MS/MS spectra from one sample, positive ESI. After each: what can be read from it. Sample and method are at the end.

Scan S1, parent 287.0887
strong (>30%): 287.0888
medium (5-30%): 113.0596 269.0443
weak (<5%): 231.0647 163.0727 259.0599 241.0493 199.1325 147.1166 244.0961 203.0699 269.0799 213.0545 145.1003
Tentative composition C14H16NaO5+. It comes off at 4.2 min.

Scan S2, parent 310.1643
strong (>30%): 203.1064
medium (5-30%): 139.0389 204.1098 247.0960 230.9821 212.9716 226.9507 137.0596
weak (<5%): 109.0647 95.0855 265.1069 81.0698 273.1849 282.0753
Likely formula C16H20O5 ([M+NH4]+, ion C16H24NO5+). It comes off at 4.2 min.

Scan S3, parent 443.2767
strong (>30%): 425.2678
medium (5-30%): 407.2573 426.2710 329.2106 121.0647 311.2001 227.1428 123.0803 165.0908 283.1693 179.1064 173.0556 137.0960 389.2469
Likely formula C27H38O5 ([M+H]+, ion C27H39O5+). It comes off at 4.2 min.
Chance of each structure for C27H38O5 [M+H]+: CC1CCC2(OC1)OC1CC3C4CC=C5CC(=O)CCC5(C)C4CC(=O)C3(C)C1(O)C2C: 13%; other: 87%

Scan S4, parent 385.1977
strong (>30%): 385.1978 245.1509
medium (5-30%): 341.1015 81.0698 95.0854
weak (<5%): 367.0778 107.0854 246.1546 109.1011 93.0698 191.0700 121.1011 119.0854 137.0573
Likely formula C21H30O5 ([M+Na]+, ion C21H30NaO5+). It comes off at 4.2 min.

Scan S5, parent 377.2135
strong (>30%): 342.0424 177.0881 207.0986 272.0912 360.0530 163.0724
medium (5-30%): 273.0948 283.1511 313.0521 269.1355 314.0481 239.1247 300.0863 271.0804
[M+H]+ of C14H28N6O6, probably COCN(CO)c1nc(N(COC)COC)nc(N(COC)COC)n1. It comes off at 4.2 min.

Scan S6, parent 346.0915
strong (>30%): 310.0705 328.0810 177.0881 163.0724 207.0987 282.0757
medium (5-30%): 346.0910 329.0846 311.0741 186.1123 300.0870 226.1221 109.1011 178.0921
Likely formula C17H15NO7 ([M+H]+, ion C17H16NO7+). It comes off at 4.2 min.

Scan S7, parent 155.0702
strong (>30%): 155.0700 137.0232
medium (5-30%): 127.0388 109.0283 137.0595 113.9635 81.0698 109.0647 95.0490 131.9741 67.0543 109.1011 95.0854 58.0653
Likely formula C8H10O3 ([M+H]+, ion C8H11O3+). It comes off at 4.2 min.

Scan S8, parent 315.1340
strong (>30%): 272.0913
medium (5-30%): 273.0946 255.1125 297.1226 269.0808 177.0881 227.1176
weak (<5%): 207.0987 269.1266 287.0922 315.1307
Likely formula C17H18N2O4 ([M+H]+, ion C17H19N2O4+). A better scan would help confirm this. It comes off at 4.2 min.

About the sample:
Source: Alternaria
MS platform: Q Exactive
Study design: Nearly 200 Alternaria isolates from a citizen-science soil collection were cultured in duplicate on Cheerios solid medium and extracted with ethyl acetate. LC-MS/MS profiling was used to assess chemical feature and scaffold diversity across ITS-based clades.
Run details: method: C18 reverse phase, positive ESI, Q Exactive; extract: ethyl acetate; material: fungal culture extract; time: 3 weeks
Project: Chemical and Genetic Fungal Diversity
